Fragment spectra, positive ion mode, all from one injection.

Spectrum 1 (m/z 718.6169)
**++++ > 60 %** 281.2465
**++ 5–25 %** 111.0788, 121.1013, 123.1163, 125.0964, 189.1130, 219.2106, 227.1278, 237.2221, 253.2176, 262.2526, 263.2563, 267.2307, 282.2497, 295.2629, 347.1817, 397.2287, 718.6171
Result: Small ions: 123.1163 C9H15+, 121.1013 C9H13+. RT 8.5 min.

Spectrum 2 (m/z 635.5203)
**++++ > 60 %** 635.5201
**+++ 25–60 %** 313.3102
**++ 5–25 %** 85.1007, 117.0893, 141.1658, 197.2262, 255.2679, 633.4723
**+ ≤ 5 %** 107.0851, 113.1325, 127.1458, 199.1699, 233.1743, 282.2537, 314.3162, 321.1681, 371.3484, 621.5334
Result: Small ions: 113.1325 C8H17+, 107.0851 C8H11+, 85.1007 C6H13+. RT 9.0 min.

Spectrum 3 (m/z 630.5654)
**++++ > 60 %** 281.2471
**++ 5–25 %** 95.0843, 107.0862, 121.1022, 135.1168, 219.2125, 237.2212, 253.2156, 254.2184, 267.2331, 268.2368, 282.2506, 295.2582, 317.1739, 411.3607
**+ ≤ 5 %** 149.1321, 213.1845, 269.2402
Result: Ranked ion formulas (unconfirmed): C37H76NO6+ 0.70. Top candidate: [M+NH4]+ of C37H72O6. Under C37H76NO6+: main product ions: 281.2471 C18H33O2+, 267.2331 C17H31O2+, 253.2156 C16H29O2+, 237.2212 C16H29O+, 213.1845 C13H25O2+, 149.1321 C11H17+, 135.1168 C10H15+, 121.1022 C9H13+, 107.0862 C8H11+. RT 9.1 min.

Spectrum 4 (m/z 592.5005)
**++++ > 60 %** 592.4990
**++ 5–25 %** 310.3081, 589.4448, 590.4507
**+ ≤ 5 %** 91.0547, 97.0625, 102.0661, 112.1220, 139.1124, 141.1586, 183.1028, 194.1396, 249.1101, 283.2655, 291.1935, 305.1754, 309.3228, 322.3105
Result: Small ions: 139.1124 C9H15O+, 91.0547 C7H7+. Often a marker: 91.0547 (benzyl or tropylium); isomers are possible. RT 9.3 min.

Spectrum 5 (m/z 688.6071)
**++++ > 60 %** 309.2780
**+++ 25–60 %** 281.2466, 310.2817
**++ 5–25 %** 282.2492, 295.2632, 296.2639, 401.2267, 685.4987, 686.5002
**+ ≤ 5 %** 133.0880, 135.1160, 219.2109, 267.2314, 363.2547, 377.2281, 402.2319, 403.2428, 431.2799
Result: Ranked ion formulas (unconfirmed): C40H82NO7+ 0.58. Under C40H82NO7+: fragments: 309.2780 C20H37O2+, 295.2632 C19H35O2+, 281.2466 C18H33O2+. RT 9.3 min.

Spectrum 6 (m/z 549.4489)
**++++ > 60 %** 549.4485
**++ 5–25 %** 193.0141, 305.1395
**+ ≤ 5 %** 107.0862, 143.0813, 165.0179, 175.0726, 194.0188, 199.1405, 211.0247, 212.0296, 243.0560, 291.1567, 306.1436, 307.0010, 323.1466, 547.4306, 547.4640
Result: Small ions: 143.0813 C6H11N2O2+, 107.0862 C8H11+. RT 9.6 min.

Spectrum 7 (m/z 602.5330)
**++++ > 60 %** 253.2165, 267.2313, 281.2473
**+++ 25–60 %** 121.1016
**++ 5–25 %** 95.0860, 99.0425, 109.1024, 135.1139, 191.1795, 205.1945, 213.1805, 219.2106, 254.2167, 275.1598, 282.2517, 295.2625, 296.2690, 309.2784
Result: Small ions: 121.1016 C9H13+, 95.0860 C7H11+. Ranked ion formulas (unconfirmed): C35H72NO6+ 0.23. RT 9.8 min.

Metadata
Organism: Homo sapiens
MS platform: maXis
Preparation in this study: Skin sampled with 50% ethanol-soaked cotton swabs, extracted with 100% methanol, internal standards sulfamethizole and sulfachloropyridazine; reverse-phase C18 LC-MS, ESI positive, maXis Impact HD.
Extract: methanol 100%
Clinical group: transplant recipients, chronic illness
Material: hand skin swab
Time: lab visit
Method: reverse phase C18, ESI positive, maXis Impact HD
Side: Left
Treatment: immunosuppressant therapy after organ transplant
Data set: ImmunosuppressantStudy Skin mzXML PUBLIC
